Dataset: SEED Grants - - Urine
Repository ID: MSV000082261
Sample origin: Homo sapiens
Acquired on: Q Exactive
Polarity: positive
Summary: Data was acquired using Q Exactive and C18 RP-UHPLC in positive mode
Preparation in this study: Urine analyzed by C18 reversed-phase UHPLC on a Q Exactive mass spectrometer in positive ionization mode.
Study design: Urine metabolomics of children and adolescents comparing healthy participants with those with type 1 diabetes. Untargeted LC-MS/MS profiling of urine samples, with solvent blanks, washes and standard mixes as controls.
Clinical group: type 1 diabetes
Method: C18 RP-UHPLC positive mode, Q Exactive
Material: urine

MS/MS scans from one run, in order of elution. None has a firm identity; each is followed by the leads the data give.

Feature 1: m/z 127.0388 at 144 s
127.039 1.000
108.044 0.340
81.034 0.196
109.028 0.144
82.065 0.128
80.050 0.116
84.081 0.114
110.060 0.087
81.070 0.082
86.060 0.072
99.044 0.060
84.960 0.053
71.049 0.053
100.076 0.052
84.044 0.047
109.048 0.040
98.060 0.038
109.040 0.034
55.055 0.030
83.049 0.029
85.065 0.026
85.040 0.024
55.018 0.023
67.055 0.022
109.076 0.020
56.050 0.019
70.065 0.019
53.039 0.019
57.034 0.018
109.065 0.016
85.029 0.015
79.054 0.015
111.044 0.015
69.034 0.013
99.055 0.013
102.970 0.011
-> Precursor loses H2O to 109.028, CO to 99.044, CH2O2 to 81.034. Small ions: 109.028 C6H5O2+, 99.044 C5H7O2+, 85.040 C3H5N2O+, 83.049 C5H7O+, 81.034 C5H5O+, 71.049 C4H7O+, 67.055 C5H7+, 57.034 C3H5O+, 55.055 C4H7+, 55.018 C3H3O+, 53.039 C4H5+.

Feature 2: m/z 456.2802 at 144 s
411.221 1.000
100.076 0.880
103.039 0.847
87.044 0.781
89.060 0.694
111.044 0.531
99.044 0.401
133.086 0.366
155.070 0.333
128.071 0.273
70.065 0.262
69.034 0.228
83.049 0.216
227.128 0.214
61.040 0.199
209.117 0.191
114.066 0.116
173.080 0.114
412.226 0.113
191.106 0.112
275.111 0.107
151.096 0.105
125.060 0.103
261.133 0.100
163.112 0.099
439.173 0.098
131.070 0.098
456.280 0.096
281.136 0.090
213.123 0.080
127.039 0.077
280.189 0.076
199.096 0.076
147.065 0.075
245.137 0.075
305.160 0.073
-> Precursor loses C2H7N to 411.221. Ranked ion formulas (unconfirmed): C20H42NO10+ (90% of fragment height). Assuming C20H42NO10+: fragment formulas: 411.221 C18H35O10+, 245.137 C12H21O5+, 227.128 C12H19O4+, 209.117 C12H17O3+, 199.096 C10H15O4+, 191.106 C12H15O2+, 173.080 C8H13O4+, 163.112 C11H15O+, 155.070 C8H11O3+, 151.096 C6H15O4+, 147.065 C6H11O4+, 133.086 C6H13O3+, 131.070 C6H11O3+, 127.039 C6H7O3+, 125.060 C7H9O2+, 111.044 C6H7O2+, 103.039 C4H7O3+, 99.044 C5H7O2+, 89.060 C4H9O2+, 87.044 C4H7O2+, 83.049 C5H7O+, 69.034 C4H5O+.

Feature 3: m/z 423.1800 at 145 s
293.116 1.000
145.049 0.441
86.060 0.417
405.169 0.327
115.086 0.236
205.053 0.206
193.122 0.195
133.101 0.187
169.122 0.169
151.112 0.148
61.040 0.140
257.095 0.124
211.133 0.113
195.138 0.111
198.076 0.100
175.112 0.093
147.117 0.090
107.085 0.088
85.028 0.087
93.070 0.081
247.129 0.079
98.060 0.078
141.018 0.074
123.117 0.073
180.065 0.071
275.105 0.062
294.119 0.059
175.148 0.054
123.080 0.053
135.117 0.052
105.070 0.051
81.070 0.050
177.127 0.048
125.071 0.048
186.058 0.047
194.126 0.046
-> [M+H]+ of C17H30N2O8S; best candidate, uncertain: CC(C)(CO)C(O)C(=O)NCCC(=O)NCCSC(=O)CC(O)CCC(=O)O. (p = 0.64).
Annotated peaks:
405.169 = C17H29N2O7S+ (loss of H2O)
293.116 = C11H21N2O5S+ (loss of C6H10O3)
275.105 = C11H19N2O4S+ (loss of C6H12O4)
257.095 = C11H17N2O3S+ (loss of C6H14O5)
247.129 = C10H19N2O5+ (loss of C7H12O3S)
211.133 = C12H19O3+
205.053 = C8H13O4S+
198.076 = C9H12NO4+
195.138 = C12H19O2+
193.122 = C12H17O2+
186.058 = C8H12NO2S+
180.065 = C9H10NO3+
177.127 = C12H17O+
175.148 = C13H19+
175.112 = C12H15O+
169.122 = C10H17O2+
151.112 = C10H15O+
147.117 = C11H15+
145.049 = C6H9O4+
141.018 = C6H5O4+
135.117 = C10H15+
133.101 = C10H13+
125.071 = C6H9N2O+
123.117 = C9H15+
123.080 = C8H11O+
115.086 = C5H11N2O+
107.085 = C8H11+
105.070 = C8H9+
98.060 = C5H8NO+
93.070 = C7H9+
86.060 = C4H8NO+
85.028 = C4H5O2+
81.070 = C6H9+
Structure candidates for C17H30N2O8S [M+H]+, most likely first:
0.64 CC(C)(CO)C(O)C(=O)NCCC(=O)NCCSC(=O)CC(O)CCC(=O)O
0.36 none of these

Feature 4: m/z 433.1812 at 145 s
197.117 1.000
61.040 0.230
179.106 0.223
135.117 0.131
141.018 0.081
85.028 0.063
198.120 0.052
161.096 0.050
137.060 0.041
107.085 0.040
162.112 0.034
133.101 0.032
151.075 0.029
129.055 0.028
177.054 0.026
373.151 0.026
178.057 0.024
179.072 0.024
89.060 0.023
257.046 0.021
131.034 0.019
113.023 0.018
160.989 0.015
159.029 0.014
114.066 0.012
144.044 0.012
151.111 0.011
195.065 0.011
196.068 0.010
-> Ranked ion formulas (unconfirmed): C18H29N2O10+ (93% of fragment height). Assuming C18H29N2O10+: peaks explained: 197.117 C11H17O3+, 179.106 C11H15O2+, 161.096 C11H13O+, 141.018 C6H5O4+, 137.060 C8H9O2+, 135.117 C10H15+, 107.085 C8H11+, 85.028 C4H5O2+.

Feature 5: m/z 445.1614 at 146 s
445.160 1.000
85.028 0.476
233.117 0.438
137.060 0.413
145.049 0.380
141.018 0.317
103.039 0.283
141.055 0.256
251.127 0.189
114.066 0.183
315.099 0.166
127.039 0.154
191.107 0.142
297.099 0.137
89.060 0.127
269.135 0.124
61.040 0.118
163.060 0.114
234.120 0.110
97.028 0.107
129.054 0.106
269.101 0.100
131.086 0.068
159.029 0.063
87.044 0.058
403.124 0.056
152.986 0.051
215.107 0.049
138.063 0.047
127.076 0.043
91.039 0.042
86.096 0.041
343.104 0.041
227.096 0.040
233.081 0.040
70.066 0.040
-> [M+Na]+ of C17H30N2O8S; best candidate, uncertain: CC(C)(CO)C(O)C(=O)NCCC(=O)NCCSC(=O)CC(O)CCC(=O)O. Another ion of the same compound would help confirm this. (p = 0.59).
Annotated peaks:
445.160 = C17H30N2NaO8S+ (precursor)
297.099 = C11H21O7S+ (loss of C6H9N2NaO)
269.101 = C13H17O6+ (loss of C4H13N2NaO2S)
251.127 = C14H19O4+ (loss of C3H11N2NaO4S)
233.117 = C14H17O3+
191.107 = C12H15O2+
163.060 = C6H11O5+
159.029 = C6H7O5+
152.986 = C3H5O5S+
145.049 = C6H9O4+
141.055 = C7H9O3+
141.018 = C6H5O4+
137.060 = C8H9O2+
131.086 = C10H11+
129.054 = C6H9O3+
127.076 = C7H11O2+
127.039 = C6H7O3+
103.039 = C4H7O3+
97.028 = C5H5O2+
91.039 = C3H7O3+
89.060 = C4H9O2+
87.044 = C4H7O2+
86.096 = C5H12N+
85.028 = C4H5O2+
70.066 = C4H8N+

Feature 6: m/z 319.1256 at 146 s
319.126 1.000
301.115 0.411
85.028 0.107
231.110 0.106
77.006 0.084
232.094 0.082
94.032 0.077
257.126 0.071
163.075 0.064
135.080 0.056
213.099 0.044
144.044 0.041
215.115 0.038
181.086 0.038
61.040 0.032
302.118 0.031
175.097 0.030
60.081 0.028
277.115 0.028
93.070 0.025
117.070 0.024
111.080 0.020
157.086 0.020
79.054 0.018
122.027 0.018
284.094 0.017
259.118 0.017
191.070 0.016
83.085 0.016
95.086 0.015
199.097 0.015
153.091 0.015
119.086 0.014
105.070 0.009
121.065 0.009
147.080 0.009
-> C14H20N2NaO5+; most likely C14H20N2O5 as [M+Na]+. No structure assigned. (p = 0.86).
Annotated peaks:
319.126 = C14H20N2NaO5+ (precursor)
301.115 = C14H18N2NaO4+ (loss of H2O)
277.115 = C12H18N2NaO4+ (loss of C2H2O)
257.126 = C13H18N2NaO2+ (loss of CH2O3)
232.094 = C11H15NNaO3+ (loss of C3H5NO2)
231.110 = C11H16N2NaO2+ (loss of C3H4O3)
215.115 = C11H16N2NaO+ (loss of C3H4O4)
213.099 = C11H14N2NaO+ (loss of C3H6O4)
181.086 = C10H13O3+ (loss of C4H7N2NaO2)
163.075 = C10H11O2+ (loss of C4H9N2NaO3)
157.086 = C8H13O3+ (loss of C6H7N2NaO2)
144.044 = C9H6NO+ (loss of C5H14NNaO4)
135.080 = C9H11O+ (loss of C5H9N2NaO4)
117.070 = C9H9+
111.080 = C7H11O+
93.070 = C7H9+
85.028 = C4H5O2+
79.054 = C6H7+
60.081 = C3H10N+
Structure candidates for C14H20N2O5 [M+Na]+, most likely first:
0.13 CC(=O)NC(CCCCn1c(C=O)ccc1CO)C(=O)O (in silico)
0.10 CC=CC1CC(C(=O)O)N2C(=O)CC(O)C(NC(C)=O)C12
0.77 none of these

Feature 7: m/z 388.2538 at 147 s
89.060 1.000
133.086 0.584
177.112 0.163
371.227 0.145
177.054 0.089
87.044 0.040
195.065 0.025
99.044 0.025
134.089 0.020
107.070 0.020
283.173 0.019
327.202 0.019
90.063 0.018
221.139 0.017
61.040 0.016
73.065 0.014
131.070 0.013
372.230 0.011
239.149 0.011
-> [M+NH4]+ of C16H34O9, probably Octaethylene glycol, OCCOCCOCCOCCOCCOCCOCCOCCO. (p = 0.89).
Annotated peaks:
371.227 = C16H35O9+ (loss of NH3)
177.112 = C8H17O4+
177.054 = C10H9O3+
133.086 = C6H13O3+
89.060 = C4H9O2+
87.044 = C4H7O2+
Structure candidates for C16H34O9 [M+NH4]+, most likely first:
0.89 Octaethylene glycol, OCCOCCOCCOCCOCCOCCOCCOCCO
0.11 none of these

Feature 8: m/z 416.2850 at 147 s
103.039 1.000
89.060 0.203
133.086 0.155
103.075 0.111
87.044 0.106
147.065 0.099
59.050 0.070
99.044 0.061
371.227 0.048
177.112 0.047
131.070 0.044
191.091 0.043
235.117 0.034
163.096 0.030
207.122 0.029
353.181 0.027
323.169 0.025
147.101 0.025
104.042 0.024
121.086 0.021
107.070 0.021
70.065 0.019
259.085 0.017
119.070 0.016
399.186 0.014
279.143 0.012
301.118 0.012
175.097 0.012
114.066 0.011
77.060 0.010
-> C18H42NO9+; most likely C18H38O9 as [M+NH4]+. No structure assigned. (p = 0.75).
Annotated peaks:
371.227 = C16H35O9+ (loss of C2H7N)
191.091 = C8H15O5+
177.112 = C8H17O4+
147.065 = C6H11O4+
133.086 = C6H13O3+
131.070 = C6H11O3+
103.075 = C5H11O2+
103.039 = C4H7O3+
99.044 = C5H7O2+
89.060 = C4H9O2+
87.044 = C4H7O2+
59.050 = C3H7O+

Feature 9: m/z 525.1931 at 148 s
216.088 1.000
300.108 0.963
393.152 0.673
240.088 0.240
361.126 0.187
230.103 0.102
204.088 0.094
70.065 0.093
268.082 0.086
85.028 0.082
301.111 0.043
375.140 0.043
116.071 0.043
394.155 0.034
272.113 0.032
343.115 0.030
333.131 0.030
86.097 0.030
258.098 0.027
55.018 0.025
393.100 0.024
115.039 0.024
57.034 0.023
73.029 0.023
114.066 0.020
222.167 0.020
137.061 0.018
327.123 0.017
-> [M+H]+ of C21H28N6O10; best candidate, uncertain: COC(=O)NC(C(=O)OC)C(O)Cc1c(C)nc2n(C)c3c(ncn3C3OC(CO)C(O)C3O)c(=O)n12. (p = 0.59).
Annotated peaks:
393.152 = C16H21N6O6+ (loss of C5H8O4)
240.088 = C12H10N5O+
216.088 = C10H10N5O+
204.088 = C9H10N5O+
116.071 = C5H10NO2+
85.028 = C4H5O2+
70.065 = C4H8N+
Structure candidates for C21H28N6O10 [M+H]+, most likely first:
0.59 COC(=O)NC(C(=O)OC)C(O)Cc1c(C)nc2n(C)c3c(ncn3C3OC(CO)C(O)C3O)c(=O)n12
0.41 none of these

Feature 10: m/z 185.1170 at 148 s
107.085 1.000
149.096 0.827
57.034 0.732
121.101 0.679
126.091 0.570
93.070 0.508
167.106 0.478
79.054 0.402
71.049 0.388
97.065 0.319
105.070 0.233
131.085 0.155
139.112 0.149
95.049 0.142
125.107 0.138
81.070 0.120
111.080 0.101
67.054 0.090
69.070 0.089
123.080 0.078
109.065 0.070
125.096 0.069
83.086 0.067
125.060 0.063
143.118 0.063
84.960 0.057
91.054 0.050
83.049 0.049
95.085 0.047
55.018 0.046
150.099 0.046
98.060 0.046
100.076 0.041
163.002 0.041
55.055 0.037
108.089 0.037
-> C10H17O3+; most likely C10H16O3 as [M+H]+. No structure assigned. (p = 0.78).
Annotated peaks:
167.106 = C10H15O2+ (loss of H2O)
149.096 = C10H13O+ (loss of 2 H2O)
139.112 = C9H15O+ (loss of CH2O2)
131.085 = C10H11+ (loss of 3 H2O)
125.096 = C8H13O+ (loss of C2H4O2)
125.060 = C7H9O2+ (loss of C3H8O)
123.080 = C8H11O+ (loss of C2H6O2)
121.101 = C9H13+ (loss of CH2O2 + H2O)
111.080 = C7H11O+ (loss of C3H6O2)
109.065 = C7H9O+ (loss of C3H8O2)
107.085 = C8H11+ (loss of C2H6O3)
105.070 = C8H9+ (loss of C2H8O3)
97.065 = C6H9O+ (loss of C4H8O2)
95.085 = C7H11+ (loss of C3H6O3)
95.049 = C6H7O+ (loss of C4H10O2)
93.070 = C7H9+ (loss of C3H8O3)
91.054 = C7H7+ (loss of C3H10O3)
83.086 = C6H11+ (loss of C4H6O3)
83.049 = C5H7O+ (loss of C5H10O2)
81.070 = C6H9+ (loss of C4H8O3)
79.054 = C6H7+ (loss of C4H10O3)
71.049 = C4H7O+ (loss of C6H10O2)
69.070 = C5H9+ (loss of C5H8O3)
67.054 = C5H7+ (loss of C5H10O3)
57.034 = C3H5O+ (loss of C7H12O2)
55.018 = C3H3O+ (loss of C7H14O2)

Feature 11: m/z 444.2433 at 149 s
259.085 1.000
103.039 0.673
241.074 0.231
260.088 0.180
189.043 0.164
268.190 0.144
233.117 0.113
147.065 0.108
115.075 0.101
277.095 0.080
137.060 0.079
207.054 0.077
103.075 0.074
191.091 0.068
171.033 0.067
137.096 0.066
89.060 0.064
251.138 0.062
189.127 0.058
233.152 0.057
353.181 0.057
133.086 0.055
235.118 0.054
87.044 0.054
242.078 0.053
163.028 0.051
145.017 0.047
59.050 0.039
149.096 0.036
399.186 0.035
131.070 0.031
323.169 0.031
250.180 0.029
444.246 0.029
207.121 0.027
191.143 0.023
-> Ion formula probably C18H38NO11+.

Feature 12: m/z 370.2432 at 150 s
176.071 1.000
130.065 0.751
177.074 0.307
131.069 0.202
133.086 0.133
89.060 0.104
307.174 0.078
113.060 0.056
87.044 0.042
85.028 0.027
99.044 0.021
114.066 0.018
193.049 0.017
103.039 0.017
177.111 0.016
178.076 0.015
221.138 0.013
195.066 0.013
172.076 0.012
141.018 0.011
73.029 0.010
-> Ion formula probably C16H36NO8+. Another ion of the same compound would help confirm this. (p = 0.73).
Annotated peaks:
307.174 = C14H27O7+ (loss of C2H9NO)
176.071 = C10H10NO2+ (loss of C6H26O6)
133.086 = C6H13O3+
130.065 = C9H8N+
113.060 = C6H9O2+
89.060 = C4H9O2+
87.044 = C4H7O2+

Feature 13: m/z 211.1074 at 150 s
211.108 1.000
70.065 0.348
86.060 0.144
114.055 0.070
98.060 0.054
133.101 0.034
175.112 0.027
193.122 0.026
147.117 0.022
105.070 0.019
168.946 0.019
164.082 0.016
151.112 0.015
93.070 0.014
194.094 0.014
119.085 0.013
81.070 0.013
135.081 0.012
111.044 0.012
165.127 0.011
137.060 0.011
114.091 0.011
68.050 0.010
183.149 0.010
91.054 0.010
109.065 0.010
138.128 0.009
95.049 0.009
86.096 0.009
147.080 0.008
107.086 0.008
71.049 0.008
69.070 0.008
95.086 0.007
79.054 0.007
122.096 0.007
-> Tentatively Cyclic-Pro-hyp, O=C1C2CC(O)CN2C(=O)C2CCCN12 or a related isomer (C10H14N2O3, [M+H]+). Likely class: Carboxylic acids and derivatives. (p = 0.57).
Annotated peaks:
211.108 = C10H15N2O3+ (precursor)
114.055 = C5H8NO2+ (loss of C5H7NO)
105.070 = C8H9+ (loss of C2H6N2O3)
98.060 = C5H8NO+ (loss of C5H7NO2)
93.070 = C7H9+ (loss of C3H6N2O3)
86.060 = C4H8NO+ (loss of C6H7NO2)
70.065 = C4H8N+ (loss of C6H7NO3)
Structure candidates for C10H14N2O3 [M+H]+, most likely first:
0.57 Cyclic-Pro-hyp, O=C1C2CC(O)CN2C(=O)C2CCCN12
0.43 none of these

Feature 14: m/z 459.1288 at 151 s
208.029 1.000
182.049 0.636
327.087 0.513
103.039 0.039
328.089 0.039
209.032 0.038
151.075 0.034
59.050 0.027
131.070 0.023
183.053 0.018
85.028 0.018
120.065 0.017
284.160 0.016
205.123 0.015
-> [M+H]+ of C16H22N6O8S, probably CSc1nc(NC(=O)NC(C(=O)O)C(C)O)c2ncn(C3OC(CO)C(O)C3O)c2n1. (p = 0.74).
Annotated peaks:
327.087 = C11H15N6O4S+ (loss of C5H8O4)
208.029 = C7H6N5OS+
182.049 = C6H8N5S+
Structure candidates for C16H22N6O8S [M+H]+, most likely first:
0.74 CSc1nc(NC(=O)NC(C(=O)O)C(C)O)c2ncn(C3OC(CO)C(O)C3O)c2n1
0.26 none of these

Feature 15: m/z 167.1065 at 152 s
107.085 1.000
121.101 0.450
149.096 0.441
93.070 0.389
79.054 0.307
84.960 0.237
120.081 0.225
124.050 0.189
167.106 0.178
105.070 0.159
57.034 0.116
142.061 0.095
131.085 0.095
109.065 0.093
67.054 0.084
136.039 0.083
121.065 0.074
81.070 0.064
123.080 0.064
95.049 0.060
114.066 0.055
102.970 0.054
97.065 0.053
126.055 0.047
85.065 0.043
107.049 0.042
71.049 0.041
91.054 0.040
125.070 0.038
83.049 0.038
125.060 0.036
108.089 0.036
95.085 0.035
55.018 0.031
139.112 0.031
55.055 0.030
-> Precursor loses H2O to 149.096, CH2O2 to 121.101, C2H4O2 to 107.085. Ranked ion formulas (unconfirmed): C10H15O2+ (74% of fragment height). Assuming C10H15O2+: fragment formulas: 149.096 C10H13O+, 131.085 C10H11+, 123.080 C8H11O+, 121.101 C9H13+, 121.065 C8H9O+, 109.065 C7H9O+, 107.085 C8H11+, 107.049 C7H7O+, 105.070 C8H9+, 97.065 C6H9O+, 95.049 C6H7O+, 93.070 C7H9+, 91.054 C7H7+, 85.065 C5H9O+, 81.070 C6H9+, 79.054 C6H7+, 71.049 C4H7O+, 67.054 C5H7+, 57.034 C3H5O+.

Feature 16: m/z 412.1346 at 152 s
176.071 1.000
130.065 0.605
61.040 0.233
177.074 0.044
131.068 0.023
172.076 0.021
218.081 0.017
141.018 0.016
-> Ranked ion formulas (unconfirmed): C17H22N3O9+ (100% of fragment height); C18H26N3O4S2+ (100% of fragment height). The first would be C17H21N3O9 as [M+H]+. Assuming C17H22N3O9+: fragment formulas: 176.071 C10H10NO2+, 130.065 C9H8N+.
